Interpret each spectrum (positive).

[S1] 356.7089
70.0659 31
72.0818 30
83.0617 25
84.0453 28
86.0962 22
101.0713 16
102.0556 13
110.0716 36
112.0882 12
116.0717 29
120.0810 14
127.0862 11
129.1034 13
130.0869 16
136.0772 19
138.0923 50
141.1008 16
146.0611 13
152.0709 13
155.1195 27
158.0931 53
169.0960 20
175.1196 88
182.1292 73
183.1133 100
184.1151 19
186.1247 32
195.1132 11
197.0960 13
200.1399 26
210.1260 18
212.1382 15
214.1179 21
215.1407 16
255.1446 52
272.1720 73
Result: By mass alone: 155.1195 C8H15N2O+, 136.0772 C8H10NO+, 120.0810 C8H10N+, 116.0717 C5H10NO2+, 110.0716 C5H8N3+, 102.0556 C4H8NO2+, 101.0713 C4H9N2O+, 86.0962 C5H12N+, 84.0453 C4H6NO+, 83.0617 C4H7N2+, 72.0818 C4H10N+, 70.0659 C4H8N+. RT 2.6 min.

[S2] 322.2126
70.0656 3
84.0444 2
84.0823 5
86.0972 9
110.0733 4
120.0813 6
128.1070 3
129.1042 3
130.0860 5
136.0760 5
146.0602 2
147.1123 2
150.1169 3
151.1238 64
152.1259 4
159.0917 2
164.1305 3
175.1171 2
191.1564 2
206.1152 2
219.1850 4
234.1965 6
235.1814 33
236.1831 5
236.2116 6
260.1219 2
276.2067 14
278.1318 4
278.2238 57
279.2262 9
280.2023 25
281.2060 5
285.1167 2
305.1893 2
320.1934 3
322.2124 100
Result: Best ion formula, uncertain: C17H28N3O3+. This scan alone may not settle the call. RT 2.6 min.
Peak assignments: 70.0656 = C4H8N+; 84.0823 = C5H10N+; 86.0972 = C5H12N+; 120.0813 = C8H10N+; 128.1070 = C7H14NO+; 129.1042 = C6H13N2O+; 136.0760 = C8H10NO+; 151.1238 = C9H15N2+; 235.1814 = C14H23N2O+ (C3H5NO2 lost); 278.2238 = C16H28N3O+ (CO2 lost); 280.2023 = C15H26N3O2+ (C2H2O lost); 322.2124 = precursor

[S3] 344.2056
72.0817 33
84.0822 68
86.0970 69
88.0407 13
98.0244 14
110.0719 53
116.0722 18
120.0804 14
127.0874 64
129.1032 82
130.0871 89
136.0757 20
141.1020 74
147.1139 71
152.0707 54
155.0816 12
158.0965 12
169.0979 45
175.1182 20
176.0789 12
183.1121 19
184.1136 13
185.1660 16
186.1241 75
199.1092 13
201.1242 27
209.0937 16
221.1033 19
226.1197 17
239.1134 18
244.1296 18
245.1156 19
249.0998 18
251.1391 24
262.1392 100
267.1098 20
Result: By mass alone: 116.0722 C5H10NO2+, 98.0244 C4H4NO2+, 88.0407 C3H6NO2+, 86.0970 C5H12N+, 84.0822 C5H10N+, 72.0817 C4H10N+. RT 2.6 min.

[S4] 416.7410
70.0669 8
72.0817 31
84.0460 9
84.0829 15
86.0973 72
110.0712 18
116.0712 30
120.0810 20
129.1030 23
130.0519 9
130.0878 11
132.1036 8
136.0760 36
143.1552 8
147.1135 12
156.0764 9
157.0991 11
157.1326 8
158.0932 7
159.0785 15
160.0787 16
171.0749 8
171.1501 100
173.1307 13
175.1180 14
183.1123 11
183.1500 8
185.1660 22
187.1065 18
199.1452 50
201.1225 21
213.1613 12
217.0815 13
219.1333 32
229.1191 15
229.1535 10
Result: By mass alone: 158.0932 C6H12N3O2+, 147.1135 C6H15N2O2+, 143.1552 C8H19N2+, 132.1036 C6H14NO2+, 130.0878 C6H12NO2+, 120.0810 C8H10N+, 116.0712 C5H10NO2+, 86.0973 C5H12N+, 84.0460 C4H6NO+, 72.0817 C4H10N+. RT 2.6 min.

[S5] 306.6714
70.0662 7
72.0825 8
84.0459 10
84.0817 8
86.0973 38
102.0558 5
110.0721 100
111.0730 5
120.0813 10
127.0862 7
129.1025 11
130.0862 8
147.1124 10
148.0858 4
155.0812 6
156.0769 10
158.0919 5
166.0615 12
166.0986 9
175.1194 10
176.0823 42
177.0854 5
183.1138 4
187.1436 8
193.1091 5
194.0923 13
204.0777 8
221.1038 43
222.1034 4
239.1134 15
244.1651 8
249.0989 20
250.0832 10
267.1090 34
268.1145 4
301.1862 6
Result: By mass alone: 86.0973 C5H12N+, 84.0817 C5H10N+, 84.0459 C4H6NO+, 70.0662 C4H8N+. RT 2.6 min.

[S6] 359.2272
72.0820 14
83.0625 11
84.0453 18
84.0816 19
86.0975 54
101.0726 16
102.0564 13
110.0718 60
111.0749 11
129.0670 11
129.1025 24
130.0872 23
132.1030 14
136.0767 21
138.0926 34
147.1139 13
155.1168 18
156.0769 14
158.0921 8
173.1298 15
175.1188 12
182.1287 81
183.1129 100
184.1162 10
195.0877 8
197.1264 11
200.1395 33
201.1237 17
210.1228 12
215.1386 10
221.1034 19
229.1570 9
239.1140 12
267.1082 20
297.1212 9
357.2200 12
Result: Composition C16H31N4O5+; not identified further. RT 2.7 min.
Peak assignments: 72.0820 = C4H10N+; 84.0453 = C4H6NO+; 84.0816 = C5H10N+; 86.0975 = C5H12N+; 101.0726 = C4H9N2O+; 102.0564 = C4H8NO2+; 110.0718 = C5H8N3+; 129.0670 = C5H9N2O2+; 129.1025 = C6H13N2O+; 130.0872 = C6H12NO2+; 132.1030 = C6H14NO2+; 136.0767 = C8H10NO+; 138.0926 = C8H12NO+; 147.1139 = C6H15N2O2+; 156.0769 = C6H10N3O2+; 173.1298 = C8H17N2O2+; 197.1264 = C5H17N4O4+; 201.1237 = C9H17N2O3+; 229.1570 = C11H21N2O3+

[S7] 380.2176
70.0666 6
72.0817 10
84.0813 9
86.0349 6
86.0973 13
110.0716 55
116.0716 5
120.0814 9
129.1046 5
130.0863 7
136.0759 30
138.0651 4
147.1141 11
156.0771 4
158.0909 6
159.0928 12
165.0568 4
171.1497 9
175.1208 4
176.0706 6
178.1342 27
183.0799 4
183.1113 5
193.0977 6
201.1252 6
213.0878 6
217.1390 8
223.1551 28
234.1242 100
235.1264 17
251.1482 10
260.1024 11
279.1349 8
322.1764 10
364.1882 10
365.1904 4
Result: Best ion formula, uncertain: C19H30N3O5+. This scan alone may not settle the call. RT 2.7 min.
Peak assignments: 70.0666 = C4H8N+; 72.0817 = C4H10N+; 84.0813 = C5H10N+; 86.0973 = C5H12N+; 110.0716 = C5H8N3+; 116.0716 = C5H10NO2+; 120.0814 = C8H10N+; 130.0863 = C6H12NO2+; 136.0759 = C8H10NO+; 147.1141 = C6H15N2O2+; 156.0771 = C6H10N3O2+; 159.0928 = C10H11N2+; 171.1497 = C9H19N2O+; 178.1342 = C10H16N3+; 193.0977 = C10H13N2O2+; 201.1252 = C9H17N2O3+; 213.0878 = C9H13N2O4+; 223.1551 = C10H23O5+; 234.1242 = C12H16N3O2+; 279.1349 = C14H19N2O4+; 322.1764 = C16H24N3O4+ (C3H6O lost); 364.1882 = C18H26N3O5+ (CH4 lost)

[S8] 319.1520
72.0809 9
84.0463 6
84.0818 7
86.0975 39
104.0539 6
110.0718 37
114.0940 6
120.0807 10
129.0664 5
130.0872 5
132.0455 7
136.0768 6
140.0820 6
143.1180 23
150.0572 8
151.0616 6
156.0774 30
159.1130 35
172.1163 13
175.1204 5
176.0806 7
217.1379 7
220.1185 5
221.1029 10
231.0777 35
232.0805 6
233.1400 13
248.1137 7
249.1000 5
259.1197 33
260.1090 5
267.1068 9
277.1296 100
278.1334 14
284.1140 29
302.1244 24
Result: Best ion formula, uncertain: C14H19N6O3+. This scan alone may not settle the call. RT 2.7 min.
Peak assignments: 72.0809 = C4H10N+; 84.0818 = C5H10N+; 86.0975 = C5H12N+; 110.0718 = C5H8N3+; 120.0807 = C8H10N+; 129.0664 = C5H9N2O2+; 130.0872 = C6H12NO2+; 132.0455 = C8H6NO+; 136.0768 = C8H10NO+; 140.0820 = C6H10N3O+; 143.1180 = C7H15N2O+; 150.0572 = C8H8NO2+; 151.0616 = C6H7N4O+; 156.0774 = C6H10N3O2+; 175.1204 = C6H15N4O2+; 231.0777 = C12H11N2O3+ (C2H8N4 lost); 233.1400 = C12H17N4O+ (C2H2N2O2 lost); 249.1000 = C11H13N4O3+ (C3H6N2 lost); 259.1197 = C13H15N4O2+ (CH4N2O lost)

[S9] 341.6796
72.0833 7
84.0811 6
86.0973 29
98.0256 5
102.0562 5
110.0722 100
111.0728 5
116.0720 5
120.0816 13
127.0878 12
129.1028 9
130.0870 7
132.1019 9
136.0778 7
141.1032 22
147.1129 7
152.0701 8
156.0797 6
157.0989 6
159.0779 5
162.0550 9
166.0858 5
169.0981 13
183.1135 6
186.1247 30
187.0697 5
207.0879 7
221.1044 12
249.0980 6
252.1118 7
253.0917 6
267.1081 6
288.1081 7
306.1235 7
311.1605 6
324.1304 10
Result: By mass alone: 136.0778 C8H10NO+, 120.0816 C8H10N+, 116.0720 C5H10NO2+, 102.0562 C4H8NO2+, 86.0973 C5H12N+, 84.0811 C5H10N+. RT 2.7 min.

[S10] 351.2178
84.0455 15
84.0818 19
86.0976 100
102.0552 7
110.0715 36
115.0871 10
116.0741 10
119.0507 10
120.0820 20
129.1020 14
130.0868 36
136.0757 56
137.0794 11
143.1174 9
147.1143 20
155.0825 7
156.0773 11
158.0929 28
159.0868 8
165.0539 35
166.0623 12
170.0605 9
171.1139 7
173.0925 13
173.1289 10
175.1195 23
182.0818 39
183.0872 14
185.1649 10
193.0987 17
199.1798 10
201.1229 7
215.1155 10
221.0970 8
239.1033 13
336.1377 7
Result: By mass alone: 158.0929 C6H12N3O2+, 120.0820 C8H10N+, 115.0871 C5H11N2O+, 110.0715 C5H8N3+, 102.0552 C4H8NO2+, 86.0976 C5H12N+, 84.0818 C5H10N+, 84.0455 C4H6NO+. RT 2.7 min.

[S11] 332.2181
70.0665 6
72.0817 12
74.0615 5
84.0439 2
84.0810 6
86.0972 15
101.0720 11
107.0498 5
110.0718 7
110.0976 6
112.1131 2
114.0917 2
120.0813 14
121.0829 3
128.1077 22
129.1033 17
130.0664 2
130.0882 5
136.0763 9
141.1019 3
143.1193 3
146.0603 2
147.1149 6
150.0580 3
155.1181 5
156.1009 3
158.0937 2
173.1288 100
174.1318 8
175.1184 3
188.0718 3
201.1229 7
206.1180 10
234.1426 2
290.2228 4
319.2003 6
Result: Likely formula C15H29N3O5 ([M+H]+, ion C15H30N3O5+). RT 2.7 min.
Peak assignments: 70.0665 = C4H8N+; 72.0817 = C4H10N+; 74.0615 = C3H8NO+; 84.0810 = C5H10N+; 86.0972 = C5H12N+; 101.0720 = C4H9N2O+; 107.0498 = C7H7O+; 110.0718 = C5H8N3+; 110.0976 = C7H12N+; 120.0813 = C8H10N+; 128.1077 = C7H14NO+; 129.1033 = C6H13N2O+; 130.0882 = C6H12NO2+; 136.0763 = C8H10NO+; 147.1149 = C6H15N2O2+; 155.1181 = C8H15N2O+; 173.1288 = C8H17N2O2+; 206.1180 = C12H16NO2+
Possible structures for C15H29N3O5 [M+H]+ (probability): 0.19 Thr-Val-Ile, CCC(C)C(NC(=O)C(NC(=O)C(N)C(C)O)C(C)C)C(=O)O; 0.17 Thr-Val-Leu, CC(C)CC(NC(=O)C(NC(=O)C(N)C(C)O)C(C)C)C(=O)O; 0.64 other

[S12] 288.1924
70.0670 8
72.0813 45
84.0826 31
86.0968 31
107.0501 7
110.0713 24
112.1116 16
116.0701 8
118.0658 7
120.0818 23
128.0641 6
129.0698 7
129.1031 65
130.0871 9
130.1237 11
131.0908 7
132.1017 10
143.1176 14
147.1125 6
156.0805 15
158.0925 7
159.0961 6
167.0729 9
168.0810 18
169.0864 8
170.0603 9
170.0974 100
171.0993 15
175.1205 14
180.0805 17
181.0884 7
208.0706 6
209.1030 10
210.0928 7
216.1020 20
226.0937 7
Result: Likely formula C13H25N3O4 ([M+H]+, ion C13H26N3O4+). RT 2.8 min.
Peak assignments: 72.0813 = C4H10N+; 86.0968 = C5H12N+; 107.0501 = C7H7O+; 110.0713 = C5H8N3+; 118.0658 = C8H8N+; 120.0818 = C8H10N+; 129.0698 = C10H9+; 129.1031 = C6H13N2O+; 130.0871 = C6H12NO2+; 130.1237 = C7H16NO+; 170.0974 = C12H12N+; 180.0805 = C10H12O3+•; 181.0884 = C10H13O3+

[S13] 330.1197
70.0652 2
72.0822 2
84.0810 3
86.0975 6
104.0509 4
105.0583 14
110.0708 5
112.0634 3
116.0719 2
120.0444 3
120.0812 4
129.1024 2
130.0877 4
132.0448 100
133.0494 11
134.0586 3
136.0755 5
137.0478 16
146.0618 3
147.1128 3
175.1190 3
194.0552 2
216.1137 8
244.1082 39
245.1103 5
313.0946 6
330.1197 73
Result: Best ion formula, uncertain: C15H16N5O4+. This scan alone may not settle the call. RT 2.8 min.
Peak assignments: 104.0509 = C7H6N+; 105.0583 = C7H7N+•; 120.0812 = C8H10N+; 132.0448 = C8H6NO+; 216.1137 = C12H14N3O+; 313.0946 = C15H13N4O4+ (NH3 lost); 330.1197 = precursor

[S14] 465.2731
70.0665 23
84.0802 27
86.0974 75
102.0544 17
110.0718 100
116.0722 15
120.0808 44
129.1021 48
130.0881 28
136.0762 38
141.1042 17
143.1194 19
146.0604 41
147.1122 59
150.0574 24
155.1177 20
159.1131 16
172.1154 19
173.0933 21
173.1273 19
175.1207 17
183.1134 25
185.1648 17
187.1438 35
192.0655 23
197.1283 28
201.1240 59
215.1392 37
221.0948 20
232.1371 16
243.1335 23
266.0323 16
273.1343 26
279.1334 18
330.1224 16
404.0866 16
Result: By mass alone: 143.1194 C7H15N2O+, 141.1042 C7H13N2O+, 130.0881 C6H12NO2+, 116.0722 C5H10NO2+, 110.0718 C5H8N3+, 86.0974 C5H12N+, 70.0665 C4H8N+. RT 2.8 min.

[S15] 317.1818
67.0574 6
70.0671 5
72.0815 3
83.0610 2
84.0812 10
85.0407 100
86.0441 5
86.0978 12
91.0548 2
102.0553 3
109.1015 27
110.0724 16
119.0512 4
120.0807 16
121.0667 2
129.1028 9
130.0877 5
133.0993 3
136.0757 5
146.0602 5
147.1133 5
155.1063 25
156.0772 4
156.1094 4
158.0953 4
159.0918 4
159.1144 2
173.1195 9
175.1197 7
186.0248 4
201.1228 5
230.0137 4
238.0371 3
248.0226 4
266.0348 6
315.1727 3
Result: By mass alone: 147.1133 C6H15N2O2+, 130.0877 C6H12NO2+, 109.1015 C8H13+, 86.0978 C5H12N+, 85.0407 C3H5N2O+, 84.0812 C5H10N+. RT 2.8 min.

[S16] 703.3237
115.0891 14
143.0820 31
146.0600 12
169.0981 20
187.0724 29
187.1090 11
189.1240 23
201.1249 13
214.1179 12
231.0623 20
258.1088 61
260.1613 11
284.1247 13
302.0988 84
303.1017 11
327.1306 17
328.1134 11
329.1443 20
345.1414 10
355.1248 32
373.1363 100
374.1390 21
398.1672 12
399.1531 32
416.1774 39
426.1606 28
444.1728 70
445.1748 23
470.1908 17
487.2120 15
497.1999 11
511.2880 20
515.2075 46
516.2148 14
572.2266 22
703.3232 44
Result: Likely formula C28H46N8O13 ([M+H]+, ion C28H47N8O13+). RT 2.9 min.
Peak assignments: 143.0820 = C6H11N2O2+; 169.0981 = C8H13N2O2+; 187.0724 = C7H11N2O4+; 187.1090 = C8H15N2O3+; 189.1240 = C8H17N2O3+; 201.1249 = C9H17N2O3+; 214.1179 = C7H14N6O2+•; 231.0623 = C8H11N2O6+; 426.1606 = C12H24N7O10+; 703.3232 = precursor

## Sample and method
Sample origin: Mus musculus
Acquired on: maXis
Preparation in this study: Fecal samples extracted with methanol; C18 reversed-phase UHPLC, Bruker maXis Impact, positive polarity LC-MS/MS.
Run details: method: C18 RP-UHPLC, positive mode, maXis Impact; extract: methanol; material: feces
Title: SEED Mouse Fecal
Accession: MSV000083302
